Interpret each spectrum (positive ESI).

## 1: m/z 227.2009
strong (>30%): 227.2009 [C14H27O2+ (precursor)]
medium (5-30%): 57.0705 [C4H9+] 69.0703 [C5H9+] 71.0860 [C5H11+] 81.0701 [C6H9+] 95.0856 [C7H11+] 109.1015 [C8H13+] 121.1014 [C9H13+] 151.1485 [C11H19+ loss of C3H8O2]
weak (<5%): 73.0288 [C3H5O2+] 83.0859 [C6H11+] 90.9768 107.0855 [C8H11+] 149.1327 [C11H17+ loss of C3H10O2]
-> Likely formula C14H26O2 ([M+H]+, ion C14H27O2+). Confidence 0.78. RT = 334 s

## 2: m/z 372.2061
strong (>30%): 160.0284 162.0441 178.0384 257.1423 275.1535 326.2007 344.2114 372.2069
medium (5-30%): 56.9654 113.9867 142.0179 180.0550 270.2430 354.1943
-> Likely calcium adduct ion: CaC17H34NO5+. Confidence 0.52. RT = 334 s

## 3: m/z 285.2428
strong (>30%): 57.0705 [C4H9+] 71.0859 [C5H11+] 95.0857 [C7H11+] 285.2430 [C17H33O3+ (precursor)]
medium (5-30%): 57.0341 [C3H5O+] 67.0547 [C5H7+] 69.0703 [C5H9+] 81.0702 [C6H9+] 83.0858 [C6H11+] 85.1014 [C6H13+] 97.1012 [C7H13+] 109.1014 [C8H13+] 123.1169 [C9H15+] 229.2163 [C14H29O2+ loss of C3H4O]
-> Likely formula C17H34O4 ([M+H-H2O]+, ion C17H33O3+). Likely class: Glycerolipids. Confidence 0.86. RT = 338 s

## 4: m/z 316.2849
strong (>30%): 88.0759 [C4H10NO+] 106.0864 [C4H12NO2+]
medium (5-30%): 70.0655 [C4H8N+] 255.2321 [C16H31O2+ loss of C2H7NO] 316.2851 [C18H38NO3+ (precursor)]
weak (<5%): 57.0704 298.2744
-> Likely N,N-bis(2-hydroxyethyl)tetradecanamide, CCCCCCCCCCCCCC(=O)N(CCO)CCO or a close isomer (C18H37NO3, [M+H]+). Likely class: Fatty Acyls. Confidence 0.73. RT = 379 s.
Chance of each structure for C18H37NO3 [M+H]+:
  N,N-bis(2-hydroxyethyl)tetradecanamide, CCCCCCCCCCCCCC(=O)N(CCO)CCO 0.73
  other 0.27

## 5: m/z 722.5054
strong (>30%): 71.0859 [C5H11+] 89.0599 [C4H9O2+] 133.0860 [C6H13O3+]
medium (5-30%): 57.0704 [C4H9+] 85.1014 [C6H13+] 87.0442 [C4H7O2+] 121.0651 [C8H9O+] 131.0706 [C6H11O3+] 147.0805 [C10H11O+] 165.0916 [C10H13O2+] 177.1124 [C8H17O4+] 247.2063 [C17H27O+] 291.2327 [C19H31O2+]
weak (<5%): 149.0967
-> [M+NH4]+ of C37H68O12; a weak lead is CCCCCCCCCc1ccc(OCCOCCOCCOCCOCCOCCOCCOCCOCCOCCOCCO)cc1 or something close to it. Likely class: Phenol ethers. Confidence 0.53. RT = 407 s.
Chance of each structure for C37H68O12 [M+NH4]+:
  CCCCCCCCCc1ccc(OCCOCCOCCOCCOCCOCCOCCOCCOCCOCCOCCO)cc1 0.37
  CCCCCCC(C)(C)c1ccc(OCCOCCOCCOCCOCCOCCOCCOCCOCCOCCOCCO)cc1 0.11
  CCC(C)CCC(CC)c1ccc(OCCOCCOCCOCCOCCOCCOCCOCCOCCOCCOCCO)cc1 0.06
  other 0.46

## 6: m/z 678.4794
strong (>30%): 71.0859 [C5H11+] 89.0599 [C4H9O2+] 133.0860 [C6H13O3+]
medium (5-30%): 57.0704 [C4H9+] 85.1014 [C6H13+] 87.0442 [C4H7O2+] 121.0650 [C8H9O+] 147.0806 [C10H11O+] 149.0963 [C10H13O+] 165.0912 [C10H13O2+] 177.1122 [C8H17O4+] 184.0733 [C9H12O4+•] 247.2069 [C17H27O+] 291.2319 [C19H31O2+]
-> [M+NH4]+ of C35H64O11; a weak lead is CC(C)CCCCCCc1ccc(OCCOCCOCCOCCOCCOCCOCCOCCOCCOCCO)cc1 or something close to it. Likely class: Phenol ethers. Confidence 0.52. RT = 408 s.
Chance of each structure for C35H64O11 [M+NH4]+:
  CCCCCCCCCc1ccc(OCCOCCOCCOCCOCCOCCOCCOCCOCCOCCO)cc1 0.29
  CCCCCCC(C)(C)c1ccc(OCCOCCOCCOCCOCCOCCOCCOCCOCCOCCO)cc1 0.14
  CC(C)C(C)CC(C)(C)c1ccc(OCCOCCOCCOCCOCCOCCOCCOCCOCCOCCO)cc1 0.06
  CC(C)CCCCCCc1ccc(OCCOCCOCCOCCOCCOCCOCCOCCOCCOCCO)cc1 0.03
  other 0.48

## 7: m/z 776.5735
strong (>30%): 89.0599 [C4H9O2+] 133.0861 [C6H13O3+]
medium (5-30%): 87.0443 [C4H7O2+] 177.1122 [C8H17O4+]
weak (<5%): 73.0653 91.8659 107.0705 [C4H11O3+] 131.0703
-> Ion formula probably C38H82NO14+. Likely class: Organooxygen compounds. Confidence 0.50. RT = 410 s.
Chance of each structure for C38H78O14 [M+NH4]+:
  CCCCCCCCCCCCOCCOCCOCCOCCOCCOCCOCCOCCOCCOCCOCCOCCOCCO 0.42
  other 0.58

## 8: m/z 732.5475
strong (>30%): 89.0599 [C4H9O2+] 133.0861 [C6H13O3+]
medium (5-30%): 87.0442 [C4H7O2+] 177.1124 [C8H17O4+]
weak (<5%): 107.0708 [C4H11O3+] 131.0703 547.3340
-> [M+NH4]+ of C36H74O13; a weak lead is CCCCCCCCCCCCOCCOCCOCCOCCOCCOCCOCCOCCOCCOCCOCCOCCO or something close to it. Likely class: Organooxygen compounds. Confidence 0.52. RT = 410 s.
Chance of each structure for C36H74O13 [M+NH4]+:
  CCCCCCCCCCCCOCCOCCOCCOCCOCCOCCOCCOCCOCCOCCOCCOCCO 0.52
  other 0.48

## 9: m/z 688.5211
strong (>30%): 89.0598 [C4H9O2+] 133.0860 [C6H13O3+]
medium (5-30%): 87.0442 [C4H7O2+] 177.1124 [C8H17O4+]
weak (<5%): 107.0704 [C4H11O3+] 131.0707 503.3062
-> Likely formula C34H70O12 ([M+NH4]+, ion C34H74NO12+). Likely class: Organooxygen compounds. Confidence 0.89. RT = 411 s.
Chance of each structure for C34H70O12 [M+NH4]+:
  CCCCCCCCCCCCOCCOCCOCCOCCOCCOCCOCCOCCOCCOCCOCCO 0.36
  CCCCCCCCCCC(C)OCCOCCOCCOCCOCCOCCOCCOCCOCCOCCOCCO (in silico) 0.04
  other 0.60

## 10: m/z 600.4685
strong (>30%): 89.0599 [C4H9O2+] 133.0861 [C6H13O3+]
medium (5-30%): 87.0443 [C4H7O2+] 177.1124 [C8H17O4+] 415.2540 [C18H39O10+]
weak (<5%): 107.0704
-> Likely Polidocanol, CCCCCCCCCCCCOCCOCCOCCOCCOCCOCCOCCOCCOCCO or a close isomer (C30H62O10, [M+NH4]+). Likely class: Organooxygen compounds. Confidence 0.86. RT = 413 s.
Chance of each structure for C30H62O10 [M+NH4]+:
  Polidocanol, CCCCCCCCCCCCOCCOCCOCCOCCOCCOCCOCCOCCOCCO 0.86
  other 0.14

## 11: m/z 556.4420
strong (>30%): 89.0598 [C4H9O2+] 133.0861 [C6H13O3+]
medium (5-30%): 177.1125 [C8H17O4+] 371.2283 [C16H35O9+]
weak (<5%): 87.0445 107.0703 130.0874 221.1382 339.1872 503.4068 509.6579
-> Likely Octaethylene glycol monododecyl ether, CCCCCCCCCCCCOCCOCCOCCOCCOCCOCCOCCOCCO or a close isomer (C28H58O9, [M+NH4]+). Likely class: Organooxygen compounds. Confidence 0.74. RT = 416 s.
Chance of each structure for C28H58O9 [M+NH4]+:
  Octaethylene glycol monododecyl ether, CCCCCCCCCCCCOCCOCCOCCOCCOCCOCCOCCOCCO 0.74
  other 0.26

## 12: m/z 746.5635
strong (>30%): 89.0600 [C4H9O2+] 133.0862 [C6H13O3+]
medium (5-30%): 87.0444 [C4H7O2+] 177.1127 [C8H17O4+]
weak (<5%): 107.0705 [C4H11O3+] 131.0706 [C6H11O3+] 175.0972 221.1393
-> Likely formula C37H76O13 ([M+NH4]+, ion C37H80NO13+). Likely class: Organooxygen compounds. Confidence 0.89. RT = 432 s.
Chance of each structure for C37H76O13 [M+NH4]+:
  CCCCCCCCCCCCCOCCOCCOCCOCCOCCOCCOCCOCCOCCOCCOCCOCCO 0.46
  CC(C)CCCCCCCCCCOCCOCCOCCOCCOCCOCCOCCOCCOCCOCCOCCOCCO 0.04
  other 0.50

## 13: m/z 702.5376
strong (>30%): 89.0600 [C4H9O2+] 133.0862 [C6H13O3+]
medium (5-30%): 87.0443 [C4H7O2+] 177.1127 [C8H17O4+] 503.3039
weak (<5%): 107.0704 [C4H11O3+] 130.0864 131.0704
-> Likely formula C35H72O12 ([M+NH4]+, ion C35H76NO12+). Likely class: Organooxygen compounds. Confidence 0.86. RT = 433 s.
Chance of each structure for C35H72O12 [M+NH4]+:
  CCCCCCCCCCCCCOCCOCCOCCOCCOCCOCCOCCOCCOCCOCCOCCO 0.46
  CC(C)CCCCCCCCCCOCCOCCOCCOCCOCCOCCOCCOCCOCCOCCOCCO 0.04
  other 0.50

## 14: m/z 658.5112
strong (>30%): 89.0599 [C4H9O2+] 133.0862 [C6H13O3+]
medium (5-30%): 87.0443 [C4H7O2+] 177.1125 [C8H17O4+] 459.2822 [C20H43O11+]
weak (<5%): 107.0705 131.0707 221.1387
-> Likely formula C33H68O11 ([M+NH4]+, ion C33H72NO11+). Likely class: Organooxygen compounds. Confidence 0.78. RT = 434 s.
Chance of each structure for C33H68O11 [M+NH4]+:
  C13-Alcohol-10-ethoxylate, CCCCCCCCCCCCCOCCOCCOCCOCCOCCOCCOCCOCCOCCOCCO 0.23
  CCCCCCCCCCCC(C)OCCOCCOCCOCCOCCOCCOCCOCCOCCOCCO 0.20
  CC(C)CCCCCCCCCCOCCOCCOCCOCCOCCOCCOCCOCCOCCOCCO 0.05
  other 0.52

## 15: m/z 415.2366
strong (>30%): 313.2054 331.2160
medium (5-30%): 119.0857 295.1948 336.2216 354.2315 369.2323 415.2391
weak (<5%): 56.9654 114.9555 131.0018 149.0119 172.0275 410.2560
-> Mass differences fit CH2O2 to 369.2323. Small ions: 119.0857 C9H11+. No formula scored well. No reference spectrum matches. RT = 462 s

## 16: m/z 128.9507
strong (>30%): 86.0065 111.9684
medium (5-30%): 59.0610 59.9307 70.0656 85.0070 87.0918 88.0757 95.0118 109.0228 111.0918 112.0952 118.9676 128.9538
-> No formula scored well. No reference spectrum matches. RT = 538 s

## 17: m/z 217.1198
strong (>30%): 175.0983 [C9H11N4+ loss of CH2N2] 217.1205 [C10H13N6+ (precursor)]
medium (5-30%): 60.0562 81.0449 [C4H5N2+] 110.0715 [C5H8N3+] 133.0767 [C8H9N2+ loss of C2H4N4] 134.0715 [C7H8N3+ loss of C3H5N3] 135.0668 [C6H7N4+ loss of C4H6N2] 136.0745 [C6H8N4+•] 149.0823 [C7H9N4+ loss of C3H4N2] 158.0719 [C9H8N3+ loss of CH5N3] 161.0825 [C8H9N4+ loss of C2H4N2] 176.0922 177.1005 [C8H11N5+•]
-> Ion formula probably C10H13N6+. Confidence 0.74. RT = 662 s

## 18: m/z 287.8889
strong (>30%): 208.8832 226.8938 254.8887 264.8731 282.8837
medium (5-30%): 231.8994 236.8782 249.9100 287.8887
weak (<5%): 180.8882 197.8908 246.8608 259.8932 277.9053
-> Likely inorganic or metal-containing ion. Confidence 0.80. RT = 721 s

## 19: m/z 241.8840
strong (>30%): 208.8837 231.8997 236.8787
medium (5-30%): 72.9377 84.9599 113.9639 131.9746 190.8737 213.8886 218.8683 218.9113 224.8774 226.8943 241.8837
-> Likely inorganic or metal-containing ion. Confidence 0.80. RT = 725 s

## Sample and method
Mass spectrometer: Q Exactive
Study design: Cheese-associated bacterial cultures were grown under different levels of iron limitation, with and without added iron, and extracted with methanol to look for siderophores. Cultures of two isolates and a CCA medium series are compared across dilution levels of the medium.
Run type: medium control
Project: Cheese culture extracts 20190516
MassIVE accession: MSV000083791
